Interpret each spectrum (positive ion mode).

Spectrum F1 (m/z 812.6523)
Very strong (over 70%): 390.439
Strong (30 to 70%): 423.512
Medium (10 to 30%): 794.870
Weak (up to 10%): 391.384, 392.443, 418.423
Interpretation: Ion formula C47H91NO7P+; adduct and structure open. This scan alone may not settle the call. Much of the strong signal is not assigned to this ion. Eluted at 3925 s.

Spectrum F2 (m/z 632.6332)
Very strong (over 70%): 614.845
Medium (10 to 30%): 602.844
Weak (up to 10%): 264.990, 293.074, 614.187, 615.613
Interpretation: Ion formula C42H82NO2+; adduct and structure open. This scan alone may not settle the call. Much of the strong signal is not assigned to this ion. Eluted at 3953 s.

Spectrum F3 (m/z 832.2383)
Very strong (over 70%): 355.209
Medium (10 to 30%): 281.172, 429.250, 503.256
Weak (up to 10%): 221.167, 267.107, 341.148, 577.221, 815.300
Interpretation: Reads as siloxane background ion. This scan alone may not settle the call. Eluted at 3924 s.

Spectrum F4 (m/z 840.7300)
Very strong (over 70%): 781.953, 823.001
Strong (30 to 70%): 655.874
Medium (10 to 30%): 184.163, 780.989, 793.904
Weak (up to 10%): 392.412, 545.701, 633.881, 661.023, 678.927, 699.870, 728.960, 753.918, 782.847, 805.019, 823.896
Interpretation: Ion formula probably C50H98NO8+. This scan alone may not settle the call. Much of the strong signal is not assigned to this ion. Eluted at 3933 s.

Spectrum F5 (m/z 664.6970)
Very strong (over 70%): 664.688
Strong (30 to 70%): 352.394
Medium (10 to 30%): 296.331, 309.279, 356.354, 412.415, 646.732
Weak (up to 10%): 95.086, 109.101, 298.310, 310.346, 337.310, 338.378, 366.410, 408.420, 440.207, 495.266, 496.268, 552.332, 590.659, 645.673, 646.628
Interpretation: Tentative formulas, best first: C44H90NO2+, score 0.36. Eluted at 3930 s.

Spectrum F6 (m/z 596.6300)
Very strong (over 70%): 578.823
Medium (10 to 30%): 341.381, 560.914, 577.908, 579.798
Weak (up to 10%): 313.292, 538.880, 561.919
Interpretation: Reads as inorganic or metal-containing ion. This scan alone may not settle the call. Eluted at 3938 s.

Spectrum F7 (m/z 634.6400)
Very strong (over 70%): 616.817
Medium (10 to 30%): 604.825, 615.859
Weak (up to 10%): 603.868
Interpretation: Reads as inorganic or metal-containing ion. Eluted at 3966 s.

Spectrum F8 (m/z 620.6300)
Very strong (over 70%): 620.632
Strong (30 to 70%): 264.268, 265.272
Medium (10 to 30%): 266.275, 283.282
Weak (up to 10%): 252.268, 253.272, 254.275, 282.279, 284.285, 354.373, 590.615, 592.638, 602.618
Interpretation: Reads as inorganic or metal-containing ion. This scan alone may not settle the call. Eluted at 3915 s.

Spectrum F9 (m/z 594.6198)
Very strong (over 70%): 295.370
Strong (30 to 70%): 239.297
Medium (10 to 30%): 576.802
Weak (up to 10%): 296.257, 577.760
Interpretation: Reads as inorganic or metal-containing ion. This scan alone may not settle the call. Eluted at 3932 s.

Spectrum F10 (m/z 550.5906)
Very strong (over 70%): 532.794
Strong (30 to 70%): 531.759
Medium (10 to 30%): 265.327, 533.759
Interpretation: Ion formula probably C37H76NO+. Eluted at 3958 s.

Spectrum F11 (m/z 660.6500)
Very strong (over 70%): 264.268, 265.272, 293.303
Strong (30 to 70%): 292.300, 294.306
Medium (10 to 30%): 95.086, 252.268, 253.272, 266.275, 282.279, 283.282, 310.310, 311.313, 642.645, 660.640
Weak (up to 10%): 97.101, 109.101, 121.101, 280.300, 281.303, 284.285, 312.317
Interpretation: Fragments with one fitting formula: 121.101 C9H13+, 109.101 C8H13+, 97.101 C7H13+, 95.086 C7H11+. Eluted at 3953 s.

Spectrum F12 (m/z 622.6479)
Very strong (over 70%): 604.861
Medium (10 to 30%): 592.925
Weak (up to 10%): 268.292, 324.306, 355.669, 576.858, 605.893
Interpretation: Ion formula probably C41H84NO2+. Eluted at 3947 s.

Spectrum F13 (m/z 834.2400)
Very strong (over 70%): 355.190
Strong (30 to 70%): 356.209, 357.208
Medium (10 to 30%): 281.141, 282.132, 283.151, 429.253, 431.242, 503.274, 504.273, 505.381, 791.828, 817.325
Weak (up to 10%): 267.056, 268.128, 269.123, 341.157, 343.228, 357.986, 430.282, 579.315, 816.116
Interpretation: Reads as siloxane background ion. This scan alone may not settle the call. Eluted at 3924 s.

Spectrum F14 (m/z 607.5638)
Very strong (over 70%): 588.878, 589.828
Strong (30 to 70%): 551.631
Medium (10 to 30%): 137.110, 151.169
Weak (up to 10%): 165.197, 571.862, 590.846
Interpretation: Ion formula C39H75O4+; adduct and structure open. This scan alone may not settle the call. Eluted at 3935 s.

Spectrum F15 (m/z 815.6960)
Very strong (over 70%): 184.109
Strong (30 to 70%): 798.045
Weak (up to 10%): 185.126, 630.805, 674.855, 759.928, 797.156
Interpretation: Tentatively the lipid SM 42:1;O2 (C47H96N2O6P, [M]+). Eluted at 3967 s.
Peak assignments: 184.109: C6H19NO3P+

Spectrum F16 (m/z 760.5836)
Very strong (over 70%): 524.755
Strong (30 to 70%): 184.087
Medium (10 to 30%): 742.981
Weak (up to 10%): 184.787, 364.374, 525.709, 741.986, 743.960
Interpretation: Ion formula probably C42H83NO8P+. Much of the strong signal is not assigned to this ion. Eluted at 3957 s.

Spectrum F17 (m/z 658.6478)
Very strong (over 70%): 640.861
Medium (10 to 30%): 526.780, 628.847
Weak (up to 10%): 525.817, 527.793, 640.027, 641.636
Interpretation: Ion formula C44H84NO2+; adduct and structure open. This scan alone may not settle the call. Much of the strong signal is not assigned to this ion. Eluted at 3948 s.

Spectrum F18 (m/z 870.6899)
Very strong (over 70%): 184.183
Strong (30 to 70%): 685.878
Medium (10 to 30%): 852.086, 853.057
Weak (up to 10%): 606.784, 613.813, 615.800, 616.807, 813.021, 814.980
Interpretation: Ion formula probably C50H97NO8P+. This scan alone may not settle the call. Eluted at 3945 s.

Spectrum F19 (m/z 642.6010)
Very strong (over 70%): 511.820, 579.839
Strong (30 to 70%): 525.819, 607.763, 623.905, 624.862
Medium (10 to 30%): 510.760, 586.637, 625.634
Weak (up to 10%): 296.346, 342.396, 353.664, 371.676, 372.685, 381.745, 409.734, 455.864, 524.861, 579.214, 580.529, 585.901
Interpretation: Ion formula probably C39H80NO5+. Much of the strong signal is not assigned to this ion. Eluted at 3935 s.

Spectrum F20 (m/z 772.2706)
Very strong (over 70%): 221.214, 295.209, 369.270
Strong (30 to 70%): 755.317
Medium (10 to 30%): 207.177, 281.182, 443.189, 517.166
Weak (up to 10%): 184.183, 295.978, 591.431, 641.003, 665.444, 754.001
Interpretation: Reads as siloxane background ion. This scan alone may not settle the call. Eluted at 3933 s.

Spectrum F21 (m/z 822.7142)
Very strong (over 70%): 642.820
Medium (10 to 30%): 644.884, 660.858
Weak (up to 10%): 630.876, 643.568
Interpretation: Ion formula C50H96NO7+; adduct and structure open. This scan alone may not settle the call. Much of the strong signal is not assigned to this ion. Eluted at 3942 s.

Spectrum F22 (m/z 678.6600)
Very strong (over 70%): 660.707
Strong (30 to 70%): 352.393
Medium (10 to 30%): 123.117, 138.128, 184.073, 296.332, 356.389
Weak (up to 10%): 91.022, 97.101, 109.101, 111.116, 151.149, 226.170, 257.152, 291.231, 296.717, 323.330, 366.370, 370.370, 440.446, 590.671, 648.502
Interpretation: Fragments with one fitting formula: 151.149 C11H19+, 138.128 C9H16N+, 123.117 C9H15+, 111.116 C8H15+, 109.101 C8H13+, 97.101 C7H13+. Eluted at 3955 s.

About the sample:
Organism: Homo sapiens
MS platform: LTQ Orbitrap Velos
Treatment: icMERS-CoV infection
Material: primary human airway epithelial cells
Time: 36 h
Method: lipidomics LC-MS/MS positive mode, HSS T3 column, LTQ Orbitrap Velos
Title: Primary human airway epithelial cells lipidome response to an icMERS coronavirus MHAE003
